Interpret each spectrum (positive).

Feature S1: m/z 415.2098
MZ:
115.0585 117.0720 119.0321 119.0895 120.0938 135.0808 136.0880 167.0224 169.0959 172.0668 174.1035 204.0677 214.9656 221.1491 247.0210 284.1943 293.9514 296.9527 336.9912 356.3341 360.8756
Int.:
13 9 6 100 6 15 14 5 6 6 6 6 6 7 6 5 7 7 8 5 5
Ion formula probably C24H31O6+. Much of the strong signal is not assigned to this ion. RT 324 s.

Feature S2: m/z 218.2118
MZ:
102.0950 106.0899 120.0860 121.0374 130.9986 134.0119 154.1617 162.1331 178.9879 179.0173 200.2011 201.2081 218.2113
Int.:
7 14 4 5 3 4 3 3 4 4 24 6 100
The ion is C12H28NO2+. This scan alone may not settle the call. RT 210 s.

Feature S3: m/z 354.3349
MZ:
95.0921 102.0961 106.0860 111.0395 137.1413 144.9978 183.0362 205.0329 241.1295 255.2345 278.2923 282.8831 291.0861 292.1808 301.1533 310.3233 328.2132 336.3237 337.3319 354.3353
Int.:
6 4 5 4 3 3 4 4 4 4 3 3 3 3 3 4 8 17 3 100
Ion formula probably C22H44NO2+. RT 359 s.

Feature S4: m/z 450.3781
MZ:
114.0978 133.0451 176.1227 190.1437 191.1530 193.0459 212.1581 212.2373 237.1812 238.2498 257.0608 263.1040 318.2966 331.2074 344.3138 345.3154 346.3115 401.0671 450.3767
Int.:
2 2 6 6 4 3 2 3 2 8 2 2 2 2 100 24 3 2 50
Likely formula C24H51NO6 ([M+H]+, ion C24H52NO6+). This scan alone may not settle the call. RT 301 s.
Possible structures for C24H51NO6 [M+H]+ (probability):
- 0.12 CCCCCCCCCCCCN(CCOCCO)CCOCCOCCOCCO (in silico)
- 0.05 CCCCCCCCCCCCN(CCOCCOCCO)CCOCCOCCO
- 0.83 something else
Annotated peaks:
- 190.1437 C9H20NO3+
- 344.3138 C20H42NO3+
- 450.3767 precursor

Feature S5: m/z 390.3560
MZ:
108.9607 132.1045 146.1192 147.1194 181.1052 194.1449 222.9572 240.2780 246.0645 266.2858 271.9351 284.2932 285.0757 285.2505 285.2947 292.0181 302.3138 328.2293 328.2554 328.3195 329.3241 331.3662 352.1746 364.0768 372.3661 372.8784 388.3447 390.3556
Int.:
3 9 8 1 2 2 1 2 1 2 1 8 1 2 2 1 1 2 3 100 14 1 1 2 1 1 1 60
Likely formula C22H47NO4 ([M+H]+, ion C22H48NO4+). This scan alone may not settle the call. RT 335 s.
Possible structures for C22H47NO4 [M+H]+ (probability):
- 0.43 CCCCCCCCCCCCCCN(CCOCCO)CCOCCO
- 0.57 something else
Annotated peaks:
- 146.1192 C7H16NO2+
- 284.2932 C18H38NO+
- 328.3195 C20H42NO2+ loss of C2H6O2
- 390.3556 precursor

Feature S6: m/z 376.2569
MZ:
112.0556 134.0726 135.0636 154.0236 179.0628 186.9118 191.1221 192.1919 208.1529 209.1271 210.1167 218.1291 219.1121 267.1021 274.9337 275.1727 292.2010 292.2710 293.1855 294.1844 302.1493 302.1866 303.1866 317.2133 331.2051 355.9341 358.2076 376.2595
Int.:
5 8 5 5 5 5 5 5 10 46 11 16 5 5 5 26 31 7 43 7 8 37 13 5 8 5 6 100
[M+H]+ of C21H33N3O3; best candidate, uncertain: CC(C)(C)C(=O)Nc1cc(NC(=O)C(C)(C)C)cc(NC(=O)C(C)(C)C)c1. Likely class: Benzene and substituted derivatives. This scan alone may not settle the call. RT 313 s.
Possible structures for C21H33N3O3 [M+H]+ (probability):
- 0.65 CC(C)(C)C(=O)Nc1cc(NC(=O)C(C)(C)C)cc(NC(=O)C(C)(C)C)c1
- 0.35 something else
Annotated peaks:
- 134.0726 C7H8N3+
- 209.1271 C11H17N2O2+
- 218.1291 C12H16N3O+
- 219.1121 C12H15N2O2+
- 292.2010 C16H26N3O2+ loss of C5H8O
- 293.1855 C16H25N2O3+ loss of C5H9N
- 302.1866 C17H24N3O2+ loss of C4H10O
- 317.2133 C20H29O3+ loss of CH5N3
- 331.2051 C19H27N2O3+ loss of C2H7N
- 376.2595 precursor

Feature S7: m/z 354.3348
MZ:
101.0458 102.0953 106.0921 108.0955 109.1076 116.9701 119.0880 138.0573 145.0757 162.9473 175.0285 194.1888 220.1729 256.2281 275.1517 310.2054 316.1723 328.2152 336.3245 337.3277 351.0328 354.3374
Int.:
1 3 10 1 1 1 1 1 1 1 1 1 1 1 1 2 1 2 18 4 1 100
Ion formula probably C22H44NO2+. This scan alone may not settle the call. RT 358 s.

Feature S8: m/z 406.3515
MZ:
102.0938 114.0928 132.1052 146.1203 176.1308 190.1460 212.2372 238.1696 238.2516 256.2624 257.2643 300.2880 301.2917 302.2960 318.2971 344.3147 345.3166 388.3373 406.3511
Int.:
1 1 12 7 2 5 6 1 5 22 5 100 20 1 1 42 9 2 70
[M+H]+ of C22H47NO5; a weak lead is CCCCCCCCCCCCN(CCOCCO)CCOCCOCCO or something close to it. RT 301 s.
Possible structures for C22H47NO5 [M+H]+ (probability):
- 0.66 CCCCCCCCCCCCN(CCOCCO)CCOCCOCCO
- 0.34 something else
Annotated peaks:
- 190.1460 C9H20NO3+
- 212.2372 C14H30N+
- 256.2624 C16H34NO+
- 300.2880 C18H38NO2+
- 344.3147 C20H42NO3+ loss of C2H6O2
- 406.3511 precursor

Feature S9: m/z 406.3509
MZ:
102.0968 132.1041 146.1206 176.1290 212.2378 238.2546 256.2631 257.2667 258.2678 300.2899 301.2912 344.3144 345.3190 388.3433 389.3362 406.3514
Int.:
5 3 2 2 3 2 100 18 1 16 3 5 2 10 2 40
Likely CCCCCCCCCCCCN(CCO)CCOCCOCCOCCO or a close isomer (C22H47NO5, [M+H]+). Likely class: Organonitrogen compounds. RT 302 s.
Possible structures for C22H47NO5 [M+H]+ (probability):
- 0.71 CCCCCCCCCCCCN(CCO)CCOCCOCCOCCO
- 0.29 something else
Annotated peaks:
- 256.2631 C16H34NO+
- 300.2899 C18H38NO2+
- 344.3144 C20H42NO3+ loss of C2H6O2
- 388.3433 C22H46NO4+ loss of H2O
- 406.3514 precursor

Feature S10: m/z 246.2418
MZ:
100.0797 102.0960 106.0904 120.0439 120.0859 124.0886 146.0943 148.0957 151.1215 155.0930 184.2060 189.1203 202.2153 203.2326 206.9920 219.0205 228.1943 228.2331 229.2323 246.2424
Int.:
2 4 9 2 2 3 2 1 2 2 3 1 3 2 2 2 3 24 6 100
The ion is C14H32NO2+. This scan alone may not settle the call. RT 254 s.
Possible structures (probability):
- 0.11 Myristic acid, CCCCCCCCCCCCCC(=O)O as [M+NH4]+
- 0.03 3-(undecylamino)propane-1,2-diol, CCCCCCCCCCCNCC(O)CO as [M+H]+
- 0.86 something else
Annotated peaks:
- 184.2060 C12H26N+ loss of C2H6O2
- 202.2153 C12H28NO+ loss of C2H4O
- 228.2331 C14H30NO+ loss of H2O
- 246.2424 precursor

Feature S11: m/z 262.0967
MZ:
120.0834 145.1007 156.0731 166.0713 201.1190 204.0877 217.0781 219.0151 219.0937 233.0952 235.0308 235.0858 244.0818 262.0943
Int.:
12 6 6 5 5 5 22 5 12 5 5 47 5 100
Neutral losses: HCN to 235.0858. Ranked ion formulas (unconfirmed): C16H12N3O+ (44% of fragment height). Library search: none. RT 175 s.

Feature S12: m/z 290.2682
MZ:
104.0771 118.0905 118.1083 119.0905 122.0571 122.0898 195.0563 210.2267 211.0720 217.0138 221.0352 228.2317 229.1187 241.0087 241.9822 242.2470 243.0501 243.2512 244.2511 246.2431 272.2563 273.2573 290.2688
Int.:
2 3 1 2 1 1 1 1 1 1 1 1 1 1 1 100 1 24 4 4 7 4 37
Ion formula probably C16H36NO3+. This scan alone may not settle the call. RT 298 s.
Annotated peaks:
- 242.2470 C15H32NO+ loss of CH4O2
- 290.2688 precursor

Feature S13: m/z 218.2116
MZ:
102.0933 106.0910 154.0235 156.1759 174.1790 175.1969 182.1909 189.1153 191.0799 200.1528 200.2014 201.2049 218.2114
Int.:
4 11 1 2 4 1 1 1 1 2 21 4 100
Likely formula C12H27NO2 ([M+H]+, ion C12H28NO2+). RT 207 s.

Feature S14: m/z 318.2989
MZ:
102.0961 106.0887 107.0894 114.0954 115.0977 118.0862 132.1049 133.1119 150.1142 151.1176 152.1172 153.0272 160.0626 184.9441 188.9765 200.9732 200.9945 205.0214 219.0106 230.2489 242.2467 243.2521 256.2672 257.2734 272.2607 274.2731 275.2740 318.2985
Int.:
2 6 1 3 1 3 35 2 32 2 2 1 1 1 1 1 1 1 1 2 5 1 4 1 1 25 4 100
Ion formula probably C18H40NO3+. May be an in-source fragment. RT 287 s.
Annotated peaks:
- 118.0862 C5H12NO2+
- 150.1142 C6H16NO3+
- 230.2489 C14H32NO+ loss of C4H8O2
- 242.2467 C15H32NO+ loss of C3H8O2
- 274.2731 C16H36NO2+ loss of C2H4O
- 318.2985 precursor

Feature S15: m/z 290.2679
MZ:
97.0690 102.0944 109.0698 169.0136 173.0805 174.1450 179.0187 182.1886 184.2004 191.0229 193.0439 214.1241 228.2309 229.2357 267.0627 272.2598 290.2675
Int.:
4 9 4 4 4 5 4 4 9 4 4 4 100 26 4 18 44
Ion formula probably C16H36NO3+. This scan alone may not settle the call. RT 261 s.
Annotated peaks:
- 228.2309 C14H30NO+ loss of C2H6O2
- 272.2598 C16H34NO2+ loss of H2O
- 290.2675 precursor

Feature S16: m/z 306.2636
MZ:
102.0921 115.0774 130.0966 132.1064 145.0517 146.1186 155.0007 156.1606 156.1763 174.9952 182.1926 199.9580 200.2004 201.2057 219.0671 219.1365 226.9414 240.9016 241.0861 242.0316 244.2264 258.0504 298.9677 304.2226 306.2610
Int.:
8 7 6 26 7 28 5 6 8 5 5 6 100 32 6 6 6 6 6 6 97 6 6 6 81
Small ions: 156.1763 C10H22N+. Formula: undetermined. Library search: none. RT 223 s.

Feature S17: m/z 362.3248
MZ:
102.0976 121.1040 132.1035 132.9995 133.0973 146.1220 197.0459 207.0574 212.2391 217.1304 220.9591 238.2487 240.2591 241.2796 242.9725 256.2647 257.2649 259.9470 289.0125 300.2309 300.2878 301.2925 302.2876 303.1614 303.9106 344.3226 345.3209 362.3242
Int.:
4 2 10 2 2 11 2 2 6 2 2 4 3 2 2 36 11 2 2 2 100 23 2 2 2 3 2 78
Ion formula probably C20H44NO4+. This scan alone may not settle the call. RT 302 s.

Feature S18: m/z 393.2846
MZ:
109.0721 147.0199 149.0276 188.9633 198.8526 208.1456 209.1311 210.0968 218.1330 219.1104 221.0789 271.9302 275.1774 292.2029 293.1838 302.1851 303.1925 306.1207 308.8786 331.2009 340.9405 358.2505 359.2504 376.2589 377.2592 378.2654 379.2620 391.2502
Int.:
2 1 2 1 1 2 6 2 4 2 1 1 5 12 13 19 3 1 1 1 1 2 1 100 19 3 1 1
[M+NH4]+ of C21H33N3O3; best candidate, uncertain: CC(C)(C)C(=O)Nc1cc(NC(=O)C(C)(C)C)cc(NC(=O)C(C)(C)C)c1. Likely class: Benzene and substituted derivatives. RT 312 s.
Possible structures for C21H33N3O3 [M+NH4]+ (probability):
- 0.66 CC(C)(C)C(=O)Nc1cc(NC(=O)C(C)(C)C)cc(NC(=O)C(C)(C)C)c1
- 0.05 N-[3,5-bis(2-methylbutanoylamino)phenyl]-2-methylbutanamide, CCC(C)C(=O)Nc1cc(NC(=O)C(C)CC)cc(NC(=O)C(C)CC)c1
- 0.29 something else
Annotated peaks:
- 275.1774 C16H23N2O2+
- 292.2029 C16H26N3O2+
- 376.2589 C21H34N3O3+ loss of NH3
- 377.2592 C20H33N4O3+ loss of CH4

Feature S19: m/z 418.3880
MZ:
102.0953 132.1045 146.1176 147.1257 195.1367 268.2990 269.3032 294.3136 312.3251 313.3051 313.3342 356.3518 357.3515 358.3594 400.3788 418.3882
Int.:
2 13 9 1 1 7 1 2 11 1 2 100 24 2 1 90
[M+H]+ of C24H51NO4; a weak lead is CCCCCCCCCCCCCCCCN(CCOCCO)CCOCCO or something close to it. Likely class: Organonitrogen compounds. RT 367 s.
Possible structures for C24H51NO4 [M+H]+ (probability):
- 0.68 CCCCCCCCCCCCCCCCN(CCOCCO)CCOCCO
- 0.32 something else
Annotated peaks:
- 146.1176 C7H16NO2+
- 268.2990 C18H38N+
- 312.3251 C20H42NO+
- 356.3518 C22H46NO2+ loss of C2H6O2
- 418.3882 precursor

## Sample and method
Source: Bacillus subtilis
MS platform: maXis
Genotype: morphotype ML
Strain: EA-CB0015
Project: Morphotypes of Bacillus subtilis EA-CB0015
